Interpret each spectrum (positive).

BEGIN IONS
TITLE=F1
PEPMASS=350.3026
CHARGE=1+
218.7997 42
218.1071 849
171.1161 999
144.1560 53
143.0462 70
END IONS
Ion formula C20H41NNaO2+; adduct and structure open. This ion alone may not settle the call. It comes off at 10.8 min.

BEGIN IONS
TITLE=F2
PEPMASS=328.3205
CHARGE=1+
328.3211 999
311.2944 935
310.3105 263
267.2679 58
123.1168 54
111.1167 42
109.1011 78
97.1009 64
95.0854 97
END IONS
Likely NAE 18:0, CCCCCCCCCCCCCCCCCC(=O)NCCO or a close isomer (C20H41NO2, [M+H]+). Class: Organonitrogen compounds. Estimated probability 0.70. It comes off at 11.0 min.
Peaks:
328.3211 precursor
311.2944 C20H39O2+ (NH3 lost)
310.3105 C20H40NO+ (H2O lost)
267.2679 C18H35O+ (C2H7NO lost)
123.1168 C9H15+
111.1167 C8H15+
109.1011 C8H13+
97.1009 C7H13+
95.0854 C7H11+
Candidates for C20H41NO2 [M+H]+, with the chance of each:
NAE 18:0, CCCCCCCCCCCCCCCCCC(=O)NCCO 0.70
other 0.30

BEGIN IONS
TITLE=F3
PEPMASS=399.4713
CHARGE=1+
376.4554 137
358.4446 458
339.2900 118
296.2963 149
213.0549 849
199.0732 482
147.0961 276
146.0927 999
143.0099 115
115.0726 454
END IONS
Fragments with one fitting formula: 146.0927 C5H12N3O2+. It comes off at 11.1 min.

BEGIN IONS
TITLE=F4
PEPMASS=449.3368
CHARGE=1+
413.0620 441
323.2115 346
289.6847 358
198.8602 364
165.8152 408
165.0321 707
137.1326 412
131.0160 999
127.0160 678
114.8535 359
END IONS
Tentative composition C26H45N2O4+. This scan alone may not settle the call. It comes off at 11.3 min.

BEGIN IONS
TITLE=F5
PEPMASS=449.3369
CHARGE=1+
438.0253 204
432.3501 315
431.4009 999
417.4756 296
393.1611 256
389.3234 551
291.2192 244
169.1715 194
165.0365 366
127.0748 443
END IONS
Ion formula C26H45N2O4+; adduct and structure open. This scan alone may not settle the call. Some main peaks are unassigned, so the spectrum may be mixed. It comes off at 11.4 min.

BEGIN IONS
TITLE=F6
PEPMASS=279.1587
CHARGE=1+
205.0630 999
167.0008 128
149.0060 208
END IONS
Tentative composition C16H23O4+. Some main peaks are unassigned, so the spectrum may be mixed. It comes off at 11.5 min.

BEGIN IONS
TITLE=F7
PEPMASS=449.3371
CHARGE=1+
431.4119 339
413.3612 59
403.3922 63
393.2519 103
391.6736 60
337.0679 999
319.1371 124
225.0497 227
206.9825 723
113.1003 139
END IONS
Tentative composition C26H45N2O4+. This scan alone may not settle the call. Some main peaks are unassigned, so the spectrum may be mixed. It comes off at 11.6 min.

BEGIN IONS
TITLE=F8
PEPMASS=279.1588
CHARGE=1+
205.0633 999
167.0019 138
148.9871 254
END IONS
Ion formula C16H23O4+; adduct and structure open. This scan alone may not settle the call. Some main peaks are unassigned, so the spectrum may be mixed. It comes off at 11.6 min.

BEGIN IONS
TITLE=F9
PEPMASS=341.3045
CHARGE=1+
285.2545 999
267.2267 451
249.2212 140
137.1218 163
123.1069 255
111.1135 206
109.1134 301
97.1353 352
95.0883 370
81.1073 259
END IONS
Tentative composition C21H41O3+. This scan alone may not settle the call. Some main peaks are unassigned, so the spectrum may be mixed. It comes off at 11.7 min.

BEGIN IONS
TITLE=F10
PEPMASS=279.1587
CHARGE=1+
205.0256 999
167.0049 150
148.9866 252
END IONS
Tentative composition C16H23O4+. Some main peaks are unassigned, so the spectrum may be mixed. It comes off at 11.8 min.

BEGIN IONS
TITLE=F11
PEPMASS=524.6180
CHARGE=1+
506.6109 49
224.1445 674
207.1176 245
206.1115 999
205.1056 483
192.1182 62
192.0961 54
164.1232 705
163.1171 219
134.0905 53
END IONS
Reads as inorganic or metal-containing ion. This scan alone may not settle the call. Estimated probability 0.78. It comes off at 11.9 min.

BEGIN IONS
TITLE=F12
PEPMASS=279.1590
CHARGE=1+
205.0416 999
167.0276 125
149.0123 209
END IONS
Ion formula C16H23O4+; adduct and structure open. This scan alone may not settle the call. Some main peaks are unassigned, so the spectrum may be mixed. It comes off at 11.9 min.

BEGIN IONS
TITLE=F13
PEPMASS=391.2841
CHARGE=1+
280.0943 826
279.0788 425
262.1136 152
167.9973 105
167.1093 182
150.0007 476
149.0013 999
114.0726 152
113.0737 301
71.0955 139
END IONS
Tentative composition C24H39O4+. This scan alone may not settle the call. Some main peaks are unassigned, so the spectrum may be mixed. It comes off at 11.9 min.

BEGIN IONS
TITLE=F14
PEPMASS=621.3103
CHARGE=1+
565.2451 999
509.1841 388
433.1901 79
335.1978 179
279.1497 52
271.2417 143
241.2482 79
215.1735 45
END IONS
Ion formula C33H51O7P2+; adduct and structure open. This scan alone may not settle the call. It comes off at 12.1 min.

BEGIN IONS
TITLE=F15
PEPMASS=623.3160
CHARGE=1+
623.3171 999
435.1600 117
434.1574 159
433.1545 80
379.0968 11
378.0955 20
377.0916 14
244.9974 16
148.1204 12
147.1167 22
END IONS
Tentative composition C33H51O7P2+. What was isolated is the M+2 isotope of that ion. It comes off at 12.2 min.

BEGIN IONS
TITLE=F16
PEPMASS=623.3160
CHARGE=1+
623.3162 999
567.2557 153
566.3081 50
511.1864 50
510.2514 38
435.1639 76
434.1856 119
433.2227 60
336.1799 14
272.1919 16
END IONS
Tentative composition C33H51O7P2+. What was isolated is the M+2 isotope of that ion. It comes off at 12.2 min.

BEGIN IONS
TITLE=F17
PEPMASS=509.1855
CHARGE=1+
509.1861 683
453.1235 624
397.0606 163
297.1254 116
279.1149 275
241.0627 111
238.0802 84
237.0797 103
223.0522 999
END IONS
Reads as metal adduct ion. Estimated probability 0.66. It comes off at 12.2 min.

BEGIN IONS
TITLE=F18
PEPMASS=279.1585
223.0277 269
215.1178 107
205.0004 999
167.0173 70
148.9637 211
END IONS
Ion formula C16H23O4+; adduct and structure open. This scan alone may not settle the call. Some main peaks are unassigned, so the spectrum may be mixed. It comes off at 12.2 min.

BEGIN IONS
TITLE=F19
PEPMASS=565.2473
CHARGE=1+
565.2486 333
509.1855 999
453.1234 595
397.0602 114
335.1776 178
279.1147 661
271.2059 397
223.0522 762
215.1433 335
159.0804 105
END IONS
Tentative composition C29H43O7P2+. Estimated probability 0.58. It comes off at 12.3 min.
Peaks:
565.2486 precursor
509.1855 C25H35O7P2+ (C4H8 lost)
453.1234 C21H27O7P2+
397.0602 C17H19O7P2+
335.1776 C19H28O3P+
279.1147 C15H20O3P+
271.2059 C19H27O+
223.0522 C11H12O3P+
215.1433 C15H19O+
159.0804 C11H11O+

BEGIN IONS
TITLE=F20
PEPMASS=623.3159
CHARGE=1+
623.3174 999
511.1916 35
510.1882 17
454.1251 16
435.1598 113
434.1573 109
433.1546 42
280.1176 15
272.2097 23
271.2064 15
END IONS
Tentative composition C33H51O7P2+. What was isolated is the M+2 isotope of that ion. It comes off at 12.3 min.

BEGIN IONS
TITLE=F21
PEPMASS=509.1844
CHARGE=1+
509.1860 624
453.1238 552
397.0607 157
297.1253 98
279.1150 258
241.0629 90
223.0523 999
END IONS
Reads as metal adduct ion. Estimated probability 0.66. It comes off at 12.4 min.

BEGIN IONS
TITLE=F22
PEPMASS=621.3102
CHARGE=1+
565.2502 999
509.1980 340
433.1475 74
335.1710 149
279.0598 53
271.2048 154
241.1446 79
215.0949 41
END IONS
Ion C33H51O7P2+, likely [M+H]+ of C33H50O7P2; structure open. Class: Benzene and substituted derivatives. This scan alone may not settle the call. Estimated probability 0.89. It comes off at 12.4 min.
Peaks:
565.2502 C29H43O7P2+ (C4H8 lost)
271.2048 C19H27O+
Candidates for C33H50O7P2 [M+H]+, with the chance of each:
CC(C)(C)c1ccc(OP2OCC3(CO2)COP(=O)(Oc2ccc(C(C)(C)C)cc2C(C)(C)C)OC3)c(C(C)(C)C)c1 0.29
CC(C)(C)c1ccc(OP2(=O)OCC3(CO2)COP(=O)(c2ccc(C(C)(C)C)cc2C(C)(C)C)OC3)c(C(C)(C)C)c1 (in silico) 0.03
other 0.68

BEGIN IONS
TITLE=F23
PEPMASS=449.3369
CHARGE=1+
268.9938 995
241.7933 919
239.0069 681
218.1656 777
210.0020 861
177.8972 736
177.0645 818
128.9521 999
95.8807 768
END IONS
Tentative composition C26H45N2O4+. This scan alone may not settle the call. It comes off at 12.5 min.

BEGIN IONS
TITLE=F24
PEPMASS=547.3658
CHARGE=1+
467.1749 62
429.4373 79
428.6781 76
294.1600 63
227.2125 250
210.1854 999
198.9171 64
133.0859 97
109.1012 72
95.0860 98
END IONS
Fragments with one fitting formula: 133.0859 C6H13O3+, 109.1012 C8H13+, 95.0860 C7H11+. It comes off at 12.8 min.

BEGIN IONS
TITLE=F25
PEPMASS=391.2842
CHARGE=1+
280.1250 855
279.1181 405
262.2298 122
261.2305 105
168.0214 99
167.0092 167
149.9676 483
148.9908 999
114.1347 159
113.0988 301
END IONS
Tentative composition C24H39O4+. This scan alone may not settle the call. Some main peaks are unassigned, so the spectrum may be mixed. It comes off at 12.8 min.

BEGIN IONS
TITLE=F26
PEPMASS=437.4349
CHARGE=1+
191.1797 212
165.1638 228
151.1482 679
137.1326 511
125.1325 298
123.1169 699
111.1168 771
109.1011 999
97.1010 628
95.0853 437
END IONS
Ion C29H57O2+, likely [M+H]+ of C29H56O2; structure open. Estimated probability 0.86. It comes off at 12.9 min.
Peaks:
191.1797 C14H23+
165.1638 C12H21+
151.1482 C11H19+
137.1326 C10H17+
125.1325 C9H17+
123.1169 C9H15+
111.1168 C8H15+
109.1011 C8H13+
97.1010 C7H13+
95.0853 C7H11+

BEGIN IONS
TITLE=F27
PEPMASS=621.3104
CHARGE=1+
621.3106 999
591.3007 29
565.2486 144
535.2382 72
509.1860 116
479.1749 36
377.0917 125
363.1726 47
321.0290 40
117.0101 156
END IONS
Tentative composition C33H51O7P2+. This scan alone may not settle the call. Estimated probability 0.72. It comes off at 13.0 min.
Peaks:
621.3106 precursor
591.3007 C32H49O6P2+ (CH2O lost)
565.2486 C29H43O7P2+ (C4H8 lost)
535.2382 C28H41O6P2+ (C5H10O lost)
509.1860 C25H35O7P2+
479.1749 C24H33O6P2+
377.0917 C15H23O7P2+
363.1726 C20H28O4P+
321.0290 C11H15O7P2+
Candidates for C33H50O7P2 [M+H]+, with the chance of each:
CC(C)(C)c1ccc(OP2OCC3(CO2)COP(=O)(Oc2ccc(C(C)(C)C)cc2C(C)(C)C)OC3)c(C(C)(C)C)c1 0.22
other 0.78

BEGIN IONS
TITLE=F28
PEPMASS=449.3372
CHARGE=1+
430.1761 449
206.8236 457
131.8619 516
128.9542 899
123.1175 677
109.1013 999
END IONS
Tentative composition C26H45N2O4+. It comes off at 13.0 min.

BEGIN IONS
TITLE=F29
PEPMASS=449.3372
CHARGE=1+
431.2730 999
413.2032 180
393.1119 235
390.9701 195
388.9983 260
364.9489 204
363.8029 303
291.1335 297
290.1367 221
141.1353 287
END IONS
Tentative composition C26H45N2O4+. This scan alone may not settle the call. Some main peaks are unassigned, so the spectrum may be mixed. It comes off at 13.0 min.

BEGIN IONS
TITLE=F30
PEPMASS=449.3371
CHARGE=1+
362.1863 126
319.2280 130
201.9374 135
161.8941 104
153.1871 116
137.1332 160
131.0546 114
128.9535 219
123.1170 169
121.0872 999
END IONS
Tentative composition C26H45N2O4+. This scan alone may not settle the call. It comes off at 13.2 min.

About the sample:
Organism: Homo sapiens
MS platform: LTQ Velos ETD
Run details: method: lipidomics LC-MS/MS positive mode; clinical group: reference population (no known metabolic disease); material: cerebrospinal fluid
Title: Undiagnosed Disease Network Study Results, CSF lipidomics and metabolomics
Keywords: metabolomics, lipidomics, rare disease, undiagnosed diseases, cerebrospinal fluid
